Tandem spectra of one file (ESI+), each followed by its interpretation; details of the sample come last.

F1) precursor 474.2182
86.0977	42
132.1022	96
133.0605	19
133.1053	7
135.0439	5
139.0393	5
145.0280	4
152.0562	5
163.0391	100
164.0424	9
Fragments with one fitting formula: 139.0393 C7H7O3+, 132.1022 C6H14NO2+. Observed at 23 s.

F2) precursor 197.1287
72.0803	5	C4H10N+ loss of C6H7NO2
84.0821	32
91.0558	8
93.0718	6
103.0547	52	C8H7+ loss of C2H10N2O2
104.0559	5
119.0732	4
120.0809	100
121.0848	10
130.0856	18	C6H12NO2+ loss of C4H5N
[M+NH4]+ of C10H13NO2; a weak lead is Methyl l-phenylalaninate, COC(=O)C(N)Cc1ccccc1 or something close to it. (p = 0.54). Observed at 27 s.
Structure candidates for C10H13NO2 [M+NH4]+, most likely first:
- Methyl l-phenylalaninate, COC(=O)C(N)Cc1ccccc1 (0.43)
- N-(2-hydroxy-2-phenylethyl)acetamide, CC(=O)NCC(O)c1ccccc1 (0.04)
- something else (0.53)

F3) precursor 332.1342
108.0813	53	C7H10N+
123.0684	5
124.0755	12	C7H10NO+
134.0605	9	C8H8NO+ loss of C6H14O7
136.0624	51
150.0580	8
152.0706	100	C8H10NO2+ loss of C6H12O6
153.0723	8
314.1230	20	C14H20NO7+ loss of H2O
332.1343	9	C14H22NO8+ (precursor)
[M+H]+ of C14H21NO8; a weak lead is Pyridoxine + O-Hex, Cc1ncc(COC2OC(CO)C(O)C(O)C2O)c(CO)c1O or something close to it. (p = 0.58). Observed at 19 s.
Structure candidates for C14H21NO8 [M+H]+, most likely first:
- Pyridoxine + O-Hex, Cc1ncc(COC2OC(CO)C(O)C(O)C2O)c(CO)c1O (0.15)
- Cc1ncc(COCC2OC(O)C(O)C(O)C2O)c(CO)c1O (0.08)
- Cc1ncc(COC2(CO)OC(CO)C(O)C2O)c(CO)c1O (0.04)
- something else (0.73)

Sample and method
Source: Solanum tuberosum
Instrument: maXis
Study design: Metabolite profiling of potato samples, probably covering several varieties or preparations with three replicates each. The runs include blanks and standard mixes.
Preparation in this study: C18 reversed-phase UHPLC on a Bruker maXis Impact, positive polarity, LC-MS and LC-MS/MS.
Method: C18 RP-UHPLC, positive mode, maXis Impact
Dataset: Food potato 2018
Accession: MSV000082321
